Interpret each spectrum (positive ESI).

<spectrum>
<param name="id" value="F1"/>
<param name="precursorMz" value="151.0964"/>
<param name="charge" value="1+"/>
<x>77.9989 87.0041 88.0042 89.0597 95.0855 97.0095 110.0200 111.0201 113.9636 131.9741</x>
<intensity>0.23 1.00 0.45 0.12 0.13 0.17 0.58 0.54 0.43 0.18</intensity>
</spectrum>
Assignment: Ion formula probably C6H15O4+. Some main peaks are unassigned, so the spectrum may be mixed. It comes off at 6.4 min.

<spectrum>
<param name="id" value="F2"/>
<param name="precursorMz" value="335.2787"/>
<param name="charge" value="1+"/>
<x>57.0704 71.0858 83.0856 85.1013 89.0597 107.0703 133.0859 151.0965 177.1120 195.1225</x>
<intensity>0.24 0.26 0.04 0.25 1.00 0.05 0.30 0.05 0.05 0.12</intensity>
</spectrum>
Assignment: [M+H]+ of C18H38O5; a weak lead is 2-[2-[2-(2-decoxyethoxy)ethoxy]ethoxy]ethanol, CCCCCCCCCCOCCOCCOCCOCCO or something close to it. Likely class: Organooxygen compounds. It comes off at 6.4 min.
Possible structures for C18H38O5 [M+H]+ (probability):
  2-[2-[2-(2-decoxyethoxy)ethoxy]ethoxy]ethanol, CCCCCCCCCCOCCOCCOCCOCCO: 0.70
  none of these: 0.30
Fragment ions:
  57.0704 = C4H9+
  71.0858 = C5H11+
  85.1013 = C6H13+
  107.0703 = C4H11O3+
  151.0965 = C6H15O4+
  195.1225 = C8H19O5+

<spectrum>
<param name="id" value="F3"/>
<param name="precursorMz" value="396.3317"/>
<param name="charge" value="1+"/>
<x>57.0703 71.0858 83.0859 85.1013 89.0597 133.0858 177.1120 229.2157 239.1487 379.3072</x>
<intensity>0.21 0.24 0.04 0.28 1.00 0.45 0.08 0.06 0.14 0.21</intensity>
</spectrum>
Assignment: [M+NH4]+ of C20H42O6; a weak lead is 2-[2-[2-[2-(2-decoxyethoxy)ethoxy]ethoxy]ethoxy]ethanol, CCCCCCCCCCOCCOCCOCCOCCOCCO or something close to it. Likely class: Organooxygen compounds. It comes off at 6.4 min.
Possible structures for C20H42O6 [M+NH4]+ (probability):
  2-[2-[2-[2-(2-decoxyethoxy)ethoxy]ethoxy]ethoxy]ethanol, CCCCCCCCCCOCCOCCOCCOCCOCCO: 0.53
  CCCCC(C)CCCCOCCOCCOCCOCCOCCO: 0.06
  CCCCCCC(C)CCOCCOCCOCCOCCOCCO: 0.05
  CC(C)CCCCCCCOCCOCCOCCOCCOCCO: 0.04
  CCCCCC(C)CCCOCCOCCOCCOCCOCCO: 0.04
  none of these: 0.28
Fragment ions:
  57.0703 = C4H9+
  71.0858 = C5H11+
  83.0859 = C6H11+
  85.1013 = C6H13+
  89.0597 = C4H9O2+
  133.0858 = C6H13O3+
  177.1120 = C8H17O4+
  239.1487 = C10H23O6+

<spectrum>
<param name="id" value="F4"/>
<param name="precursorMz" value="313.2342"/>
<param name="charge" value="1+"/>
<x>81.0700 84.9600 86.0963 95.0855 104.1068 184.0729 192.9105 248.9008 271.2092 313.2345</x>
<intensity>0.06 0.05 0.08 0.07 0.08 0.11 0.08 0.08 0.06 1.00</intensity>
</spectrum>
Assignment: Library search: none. Formula: undetermined. By mass alone: 104.1068 C5H14NO+, 95.0855 C7H11+, 86.0963 C5H12N+, 81.0700 C6H9+. It comes off at 6.4 min.

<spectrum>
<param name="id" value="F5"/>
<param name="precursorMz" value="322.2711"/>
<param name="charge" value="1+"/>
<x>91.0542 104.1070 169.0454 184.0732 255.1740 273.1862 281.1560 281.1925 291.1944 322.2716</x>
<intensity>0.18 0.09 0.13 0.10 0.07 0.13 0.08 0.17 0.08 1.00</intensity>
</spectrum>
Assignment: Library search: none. Formula: undetermined. By mass alone: 104.1070 C5H14NO+, 91.0542 C7H7+. It comes off at 6.4 min.

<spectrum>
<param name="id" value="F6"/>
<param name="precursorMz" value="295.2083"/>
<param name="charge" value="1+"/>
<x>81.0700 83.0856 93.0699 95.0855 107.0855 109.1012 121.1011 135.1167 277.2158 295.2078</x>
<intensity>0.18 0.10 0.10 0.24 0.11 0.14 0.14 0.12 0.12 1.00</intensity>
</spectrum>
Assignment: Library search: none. Ranked ion formulas (unconfirmed): C18H31OS+ (95% of fragment height). By mass alone: 135.1167 C10H15+, 121.1011 C9H13+, 109.1012 C8H13+, 107.0855 C8H11+, 95.0855 C7H11+, 93.0699 C7H9+, 83.0856 C6H11+, 81.0700 C6H9+. It comes off at 6.4 min.

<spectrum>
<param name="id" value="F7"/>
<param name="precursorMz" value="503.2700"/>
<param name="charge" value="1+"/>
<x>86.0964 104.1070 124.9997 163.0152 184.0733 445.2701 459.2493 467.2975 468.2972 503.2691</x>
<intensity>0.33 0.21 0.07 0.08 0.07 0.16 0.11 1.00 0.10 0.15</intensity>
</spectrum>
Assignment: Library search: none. Formula: undetermined. By mass alone: 104.1070 C5H14NO+, 86.0964 C5H12N+. It comes off at 6.4 min.

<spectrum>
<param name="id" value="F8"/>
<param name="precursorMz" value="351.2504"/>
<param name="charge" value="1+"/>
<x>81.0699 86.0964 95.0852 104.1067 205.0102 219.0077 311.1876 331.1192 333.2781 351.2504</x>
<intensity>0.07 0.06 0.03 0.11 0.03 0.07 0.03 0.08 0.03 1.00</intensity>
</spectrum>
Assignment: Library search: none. Formula: undetermined. By mass alone: 104.1067 C5H14NO+, 95.0852 C7H11+, 86.0964 C5H12N+, 81.0699 C6H9+. It comes off at 6.4 min.

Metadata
Sample origin: Mus musculus
MS platform: Q Exactive
Preparation in this study: Serum extracted with methanol-water (4:1), with sulfonamide internal standards; reverse-phase C18 LC, Q Exactive, positive electrospray.
This injection: extract: methanol-water (4:1); health: healthy; method: C18 reverse phase, positive mode, Q Exactive; material: serum; treatment: control (no sleep deprivation); strain: C57BL/6N
Title: ONR Primary - plasma
